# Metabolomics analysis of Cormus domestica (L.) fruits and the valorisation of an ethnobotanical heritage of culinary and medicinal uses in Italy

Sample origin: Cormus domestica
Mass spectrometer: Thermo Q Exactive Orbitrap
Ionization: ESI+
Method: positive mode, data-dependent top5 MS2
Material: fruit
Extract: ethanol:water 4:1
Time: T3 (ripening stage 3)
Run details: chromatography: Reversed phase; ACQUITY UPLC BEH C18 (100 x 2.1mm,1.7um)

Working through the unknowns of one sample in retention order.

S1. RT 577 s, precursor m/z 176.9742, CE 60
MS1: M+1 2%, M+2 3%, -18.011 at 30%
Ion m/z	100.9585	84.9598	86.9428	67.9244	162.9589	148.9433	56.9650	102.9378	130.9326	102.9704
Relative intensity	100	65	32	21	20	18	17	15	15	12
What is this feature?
Likely inorganic or metal-containing ion. Confidence 0.80.

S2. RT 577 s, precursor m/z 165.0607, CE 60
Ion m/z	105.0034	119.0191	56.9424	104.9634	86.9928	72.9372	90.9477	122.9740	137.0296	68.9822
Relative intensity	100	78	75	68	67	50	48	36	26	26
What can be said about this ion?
Reads as magnesium adduct ion (MgC4H13O5+). This scan alone may not settle the call. Confidence 0.81. The spectrum may be mixed.

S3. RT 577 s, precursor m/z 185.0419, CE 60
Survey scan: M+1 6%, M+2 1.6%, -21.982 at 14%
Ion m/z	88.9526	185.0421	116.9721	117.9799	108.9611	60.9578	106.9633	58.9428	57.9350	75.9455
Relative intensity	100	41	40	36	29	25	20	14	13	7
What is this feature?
Likely inorganic or metal-containing ion. Confidence 0.80.

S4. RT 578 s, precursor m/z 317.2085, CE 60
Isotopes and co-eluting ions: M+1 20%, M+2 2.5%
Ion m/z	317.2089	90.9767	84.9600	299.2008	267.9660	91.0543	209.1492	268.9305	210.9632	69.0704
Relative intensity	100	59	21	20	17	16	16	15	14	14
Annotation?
Ion formula C18H30NaO3+; adduct and structure open. Another ion of the same compound would help confirm this.

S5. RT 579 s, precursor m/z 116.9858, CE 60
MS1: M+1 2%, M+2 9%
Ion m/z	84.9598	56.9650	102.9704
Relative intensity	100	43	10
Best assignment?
Likely inorganic or metal-containing ion. Confidence 0.80.

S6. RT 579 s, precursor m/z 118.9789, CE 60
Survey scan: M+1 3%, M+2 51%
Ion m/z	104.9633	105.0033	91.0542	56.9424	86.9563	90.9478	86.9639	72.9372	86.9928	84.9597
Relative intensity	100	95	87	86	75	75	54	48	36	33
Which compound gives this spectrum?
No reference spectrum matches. No formula scored well. Mass differences fit C2H4 to 90.9478, C2H6O to 72.9372.

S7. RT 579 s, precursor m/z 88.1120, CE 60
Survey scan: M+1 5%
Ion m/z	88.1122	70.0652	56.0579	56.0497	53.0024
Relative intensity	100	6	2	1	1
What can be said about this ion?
Best ion formula, uncertain: C5H14N+. This scan alone may not settle the call.

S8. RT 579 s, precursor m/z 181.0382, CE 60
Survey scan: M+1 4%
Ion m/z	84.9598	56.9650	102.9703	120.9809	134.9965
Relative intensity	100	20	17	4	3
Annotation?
Likely inorganic or metal-containing ion. Confidence 0.80.
